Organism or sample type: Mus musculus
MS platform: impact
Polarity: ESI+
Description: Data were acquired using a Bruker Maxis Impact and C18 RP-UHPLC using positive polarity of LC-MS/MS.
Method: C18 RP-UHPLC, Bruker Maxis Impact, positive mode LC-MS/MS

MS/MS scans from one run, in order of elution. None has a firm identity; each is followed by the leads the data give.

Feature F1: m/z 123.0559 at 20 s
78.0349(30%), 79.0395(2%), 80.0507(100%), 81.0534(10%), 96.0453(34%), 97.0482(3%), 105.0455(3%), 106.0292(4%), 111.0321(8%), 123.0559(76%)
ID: Tentatively Nicotinamide, NC(=O)c1cccnc1 (C6H6N2O, [M+H]+). This scan alone may not settle the call.
Annotated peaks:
  78.0349 = C5H4N+ (loss of CH3NO)
  80.0507 = C5H6N+ (loss of HNCO)
  96.0453 = C5H6NO+ (loss of HCN)
  123.0559 = C6H7N2O+ (precursor)
Structure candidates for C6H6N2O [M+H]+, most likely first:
  Nicotinamide, NC(=O)c1cccnc1, p=0.67
  not listed, p=0.33

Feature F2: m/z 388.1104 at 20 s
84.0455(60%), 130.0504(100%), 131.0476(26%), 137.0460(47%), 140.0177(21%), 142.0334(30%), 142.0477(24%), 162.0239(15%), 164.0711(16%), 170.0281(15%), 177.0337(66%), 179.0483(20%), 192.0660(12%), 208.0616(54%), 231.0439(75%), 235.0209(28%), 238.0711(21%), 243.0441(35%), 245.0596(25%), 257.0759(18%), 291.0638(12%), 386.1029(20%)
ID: Small ions: 130.0504 C5H8NO3+, 84.0455 C4H6NO+.

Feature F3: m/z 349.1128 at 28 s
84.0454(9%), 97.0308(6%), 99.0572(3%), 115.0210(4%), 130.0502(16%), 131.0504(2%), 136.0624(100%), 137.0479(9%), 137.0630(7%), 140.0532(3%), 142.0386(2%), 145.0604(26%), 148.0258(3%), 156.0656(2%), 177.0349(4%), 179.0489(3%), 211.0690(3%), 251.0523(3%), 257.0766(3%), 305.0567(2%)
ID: Small ions: 145.0604 C5H9N2O3+, 130.0502 C5H8NO3+, 84.0454 C4H6NO+.

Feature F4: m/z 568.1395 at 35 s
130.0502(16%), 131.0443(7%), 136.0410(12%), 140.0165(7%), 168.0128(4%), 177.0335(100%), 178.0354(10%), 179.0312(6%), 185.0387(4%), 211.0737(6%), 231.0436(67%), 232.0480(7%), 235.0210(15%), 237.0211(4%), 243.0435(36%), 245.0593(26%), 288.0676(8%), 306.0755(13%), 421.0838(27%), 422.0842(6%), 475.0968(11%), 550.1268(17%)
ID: Small ions: 130.0502 C5H8NO3+. Ranked ion formulas (unconfirmed): C27H26N3O9S+ (92% of fragment height).

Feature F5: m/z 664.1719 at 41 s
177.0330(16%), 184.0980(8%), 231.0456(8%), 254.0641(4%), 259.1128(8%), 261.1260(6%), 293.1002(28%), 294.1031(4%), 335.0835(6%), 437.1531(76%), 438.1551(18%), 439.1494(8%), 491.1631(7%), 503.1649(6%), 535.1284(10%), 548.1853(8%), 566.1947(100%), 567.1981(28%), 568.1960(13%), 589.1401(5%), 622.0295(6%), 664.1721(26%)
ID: Precursor loses H3PO4 to 566.1947.

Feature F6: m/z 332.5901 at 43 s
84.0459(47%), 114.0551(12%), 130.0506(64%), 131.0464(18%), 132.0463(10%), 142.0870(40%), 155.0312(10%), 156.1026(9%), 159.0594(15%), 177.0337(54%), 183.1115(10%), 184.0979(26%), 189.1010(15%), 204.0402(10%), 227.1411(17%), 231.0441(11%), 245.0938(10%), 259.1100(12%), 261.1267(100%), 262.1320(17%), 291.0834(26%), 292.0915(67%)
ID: Small ions: 130.0506 C5H8NO3+, 114.0551 C5H8NO2+.

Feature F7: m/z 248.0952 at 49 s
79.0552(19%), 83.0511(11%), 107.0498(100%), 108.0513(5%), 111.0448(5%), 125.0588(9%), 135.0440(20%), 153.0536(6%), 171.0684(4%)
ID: Ion formula probably C10H18NO4S+.
Annotated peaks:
  79.0552 = C6H7+ (loss of C4H11NO4S)
  107.0498 = C7H7O+ (loss of C3H11NO3S)
  111.0448 = C6H7O2+ (loss of C4H11NO2S)
  135.0440 = C8H7O2+ (loss of C2H11NO2S)

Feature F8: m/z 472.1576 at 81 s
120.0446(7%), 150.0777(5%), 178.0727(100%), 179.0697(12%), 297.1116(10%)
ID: Tentatively 10-Formyldihydrofolate, Nc1nc2c(c(=O)[nH]1)N=C(CN(C=O)c1ccc(C(=O)NC(CCC(=O)O)C(=O)O)cc1)CN2 (C20H21N7O7, [M+H]+). Class: Carboxylic acids and derivatives.
Annotated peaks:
  120.0446 = C7H6NO+
  150.0777 = C6H8N5+
  178.0727 = C7H8N5O+
  179.0697 = C8H9N3O2+•
Structure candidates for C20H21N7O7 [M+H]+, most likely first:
  10-Formyldihydrofolate, Nc1nc2c(c(=O)[nH]1)N=C(CN(C=O)c1ccc(C(=O)NC(CCC(=O)O)C(=O)O)cc1)CN2, p=0.58
  Nc1nc2c(c(=O)[nH]1)N=C(CNc1ccc(C(=O)NC(CCC(=O)OC=O)C(=O)O)cc1)CN2, p=0.05
  not listed, p=0.37

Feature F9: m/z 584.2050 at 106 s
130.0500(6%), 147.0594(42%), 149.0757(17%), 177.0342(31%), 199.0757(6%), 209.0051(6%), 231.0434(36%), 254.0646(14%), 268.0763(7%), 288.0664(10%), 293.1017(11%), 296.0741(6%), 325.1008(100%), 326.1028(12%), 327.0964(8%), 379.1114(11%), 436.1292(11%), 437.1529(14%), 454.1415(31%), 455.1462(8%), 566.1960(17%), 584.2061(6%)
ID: Ion formula probably C21H38N5O10S2+.
Annotated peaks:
  130.0500 = C5H8NO3+
  147.0594 = C5H11N2OS+
  231.0434 = C8H11N2O4S+
  566.1960 = C21H36N5O9S2+ (loss of H2O)
  584.2061 = C21H38N5O10S2+ (precursor)

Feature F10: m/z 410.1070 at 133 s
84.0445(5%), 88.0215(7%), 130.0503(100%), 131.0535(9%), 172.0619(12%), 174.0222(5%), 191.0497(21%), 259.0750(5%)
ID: Ion formula probably C14H24N3O7S2+.
Annotated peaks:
  84.0445 = C4H6NO+
  88.0215 = C3H6NS+
  130.0503 = C5H8NO3+
  172.0619 = C7H10NO4+
  174.0222 = C6H8NO3S+
  259.0750 = C10H15N2O4S+ (loss of C4H9NO3S)
Structure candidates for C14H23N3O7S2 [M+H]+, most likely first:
  CSCSCC(NC(=O)CCC(NC(C)=O)C(=O)O)C(=O)NCC(=O)O (in silico), p=0.12
  not listed, p=0.88

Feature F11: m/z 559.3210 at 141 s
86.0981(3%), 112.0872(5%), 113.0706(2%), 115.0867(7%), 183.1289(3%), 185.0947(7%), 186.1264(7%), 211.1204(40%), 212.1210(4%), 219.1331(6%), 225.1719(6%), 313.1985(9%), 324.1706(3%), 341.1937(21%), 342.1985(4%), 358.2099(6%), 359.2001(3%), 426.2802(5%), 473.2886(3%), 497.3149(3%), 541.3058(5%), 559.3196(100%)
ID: Likely formula C23H42N8O8 ([M+H]+, ion C23H43N8O8+).
Annotated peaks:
  112.0872 = C5H10N3+
  113.0706 = C5H9N2O+
  115.0867 = C5H11N2O+
  185.0947 = C11H11N3+•
  211.1204 = C9H15N4O2+
  225.1719 = C11H21N4O+
  358.2099 = C15H28N5O5+
  359.2001 = C9H27N8O7+
  559.3196 = C23H43N8O8+ (precursor)

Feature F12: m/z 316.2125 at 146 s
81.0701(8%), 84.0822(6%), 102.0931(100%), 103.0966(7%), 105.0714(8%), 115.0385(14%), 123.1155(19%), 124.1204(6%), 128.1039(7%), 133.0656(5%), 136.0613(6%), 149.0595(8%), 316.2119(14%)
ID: Ion formula C16H30NO5+; adduct and structure open. This scan alone may not settle the call. Much of the strong signal is not assigned to this ion.

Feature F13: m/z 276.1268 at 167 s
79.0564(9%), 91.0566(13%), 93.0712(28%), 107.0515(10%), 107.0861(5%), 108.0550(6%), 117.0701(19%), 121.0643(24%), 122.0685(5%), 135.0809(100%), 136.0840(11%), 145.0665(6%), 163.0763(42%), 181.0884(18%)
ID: Small ions: 117.0701 C9H9+, 107.0861 C8H11+.

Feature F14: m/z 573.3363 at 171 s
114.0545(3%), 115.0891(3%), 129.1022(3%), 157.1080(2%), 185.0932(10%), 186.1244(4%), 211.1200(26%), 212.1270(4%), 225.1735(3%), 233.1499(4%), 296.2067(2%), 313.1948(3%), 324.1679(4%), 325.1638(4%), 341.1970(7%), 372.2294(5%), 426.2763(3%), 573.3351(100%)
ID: Likely formula C24H44N8O8 ([M+H]+, ion C24H45N8O8+).
Annotated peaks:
  114.0545 = C5H8NO2+
  129.1022 = C6H13N2O+
  157.1080 = C6H13N4O+
  185.0932 = C8H13N2O3+
  186.1244 = C8H16N3O2+
  211.1200 = C9H15N4O2+
  233.1499 = C10H21N2O4+
  296.2067 = C13H30NO6+
  341.1970 = C18H29O6+
  372.2294 = C21H30N3O3+
  426.2763 = C23H34N6O2+•
  573.3351 = C24H45N8O8+ (precursor)

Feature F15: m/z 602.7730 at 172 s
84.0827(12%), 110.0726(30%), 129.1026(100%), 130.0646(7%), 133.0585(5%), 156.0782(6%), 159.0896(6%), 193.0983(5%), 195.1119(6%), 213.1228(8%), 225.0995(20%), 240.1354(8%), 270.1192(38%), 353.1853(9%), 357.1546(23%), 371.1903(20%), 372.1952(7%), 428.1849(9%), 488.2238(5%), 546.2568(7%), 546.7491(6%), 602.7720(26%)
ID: Small ions: 130.0646 C9H8N+, 129.1026 C6H13N2O+.

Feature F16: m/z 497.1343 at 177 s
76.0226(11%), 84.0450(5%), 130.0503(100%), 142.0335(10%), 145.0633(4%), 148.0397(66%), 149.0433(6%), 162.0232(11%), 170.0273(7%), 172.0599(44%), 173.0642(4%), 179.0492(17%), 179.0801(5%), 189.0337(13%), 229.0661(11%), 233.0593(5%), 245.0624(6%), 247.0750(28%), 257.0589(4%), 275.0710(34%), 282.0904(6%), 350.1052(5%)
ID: Likely formula C20H24N4O9S ([M+H]+, ion C20H25N4O9S+). Class: Carboxylic acids and derivatives.
Annotated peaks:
  76.0226 = C2H6NS+
  84.0450 = C4H6NO+
  130.0503 = C5H8NO3+
  142.0335 = C6H8NOS+
  148.0397 = C8H6NO2+
  162.0232 = C5H8NO3S+
  170.0273 = C7H8NO2S+
  257.0589 = C10H13N2O4S+
  282.0904 = C12H16N3O3S+
Structure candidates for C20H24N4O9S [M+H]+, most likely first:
  CC(=O)NC(CCC(=O)NC(CSC(=O)c1ccccc1NC=O)C(=O)NCC(=O)O)C(=O)O (in silico), p=0.10
  not listed, p=0.90

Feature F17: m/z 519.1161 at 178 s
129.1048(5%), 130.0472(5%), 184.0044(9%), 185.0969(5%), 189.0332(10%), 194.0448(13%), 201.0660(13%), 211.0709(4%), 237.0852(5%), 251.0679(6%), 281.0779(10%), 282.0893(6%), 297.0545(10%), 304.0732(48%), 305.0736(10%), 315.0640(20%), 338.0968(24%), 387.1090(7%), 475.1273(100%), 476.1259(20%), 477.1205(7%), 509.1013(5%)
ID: Likely formula C20H24N4O9S ([M+Na]+, ion C20H24N4NaO9S+). This ion alone may not settle the call.
Annotated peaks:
  130.0472 = C3H9NNaO3+
  194.0448 = C9H8NO4+
  211.0709 = C9H11N2O4+
  237.0852 = C9H14N2NaO4+
  475.1273 = C19H24N4NaO7S+ (loss of CO2)

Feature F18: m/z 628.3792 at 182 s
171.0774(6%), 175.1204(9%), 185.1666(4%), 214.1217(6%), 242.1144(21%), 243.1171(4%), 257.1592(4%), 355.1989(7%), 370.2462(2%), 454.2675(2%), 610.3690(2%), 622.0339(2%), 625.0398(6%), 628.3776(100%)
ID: Likely formula C27H49N9O8 ([M+H]+, ion C27H50N9O8+).
Annotated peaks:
  171.0774 = C7H11N2O3+
  257.1592 = C9H19N7O2+•
  355.1989 = C16H27N4O5+
  454.2675 = C21H36N5O6+ (loss of C6H14N4O2)
  610.3690 = C27H48N9O7+ (loss of H2O)
  628.3776 = C27H50N9O8+ (precursor)

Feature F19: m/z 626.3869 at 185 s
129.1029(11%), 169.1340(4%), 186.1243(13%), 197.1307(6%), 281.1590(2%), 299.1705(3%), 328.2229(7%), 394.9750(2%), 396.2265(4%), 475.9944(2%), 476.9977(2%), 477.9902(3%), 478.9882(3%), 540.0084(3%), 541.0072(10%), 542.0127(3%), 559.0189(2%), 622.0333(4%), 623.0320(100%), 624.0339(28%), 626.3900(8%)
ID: Likely formula C29H51N7O8 ([M+H]+, ion C29H52N7O8+). Much of the strong signal is not assigned to this ion.

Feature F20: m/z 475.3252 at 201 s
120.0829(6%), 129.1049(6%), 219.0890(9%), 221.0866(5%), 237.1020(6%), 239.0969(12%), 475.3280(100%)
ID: Ion formula probably C21H43N6O6+. This ion alone may not settle the call.

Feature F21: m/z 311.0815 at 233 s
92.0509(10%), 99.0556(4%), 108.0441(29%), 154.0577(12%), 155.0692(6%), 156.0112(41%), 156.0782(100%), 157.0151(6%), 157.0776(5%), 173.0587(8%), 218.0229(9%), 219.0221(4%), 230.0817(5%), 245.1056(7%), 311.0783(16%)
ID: Likely Sulfadimethoxine, COc1cc(NS(=O)(=O)c2ccc(N)cc2)nc(OC)n1 (C12H14N4O4S, [M+H]+).
Annotated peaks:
  108.0441 = C6H6NO+
  156.0112 = C6H6NO2S+ (piece *S(=O)(=O)c1ccc(N)cc1)
  218.0229 = C6H8N3O4S+ (piece *S(=O)(=O)Nc1cc(OC)nc(OC)n1)
  311.0783 = C12H15N4O4S+ (precursor)
Structure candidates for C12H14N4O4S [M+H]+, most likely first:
  Sulfadimethoxine, COc1cc(NS(=O)(=O)c2ccc(N)cc2)nc(OC)n1, p=0.79
  sulphamoprine, COc1cc(OC)nc(NS(=O)(=O)c2ccc(N)cc2)n1, p=0.09
  Sulfadoxine, COc1ncnc(NS(=O)(=O)c2ccc(N)cc2)c1OC, p=0.05
  not listed, p=0.07

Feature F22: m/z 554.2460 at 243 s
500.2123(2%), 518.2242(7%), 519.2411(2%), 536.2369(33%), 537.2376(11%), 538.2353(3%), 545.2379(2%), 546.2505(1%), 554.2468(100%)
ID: Precursor loses H2O to 536.2369, 2 H2O to 518.2242.
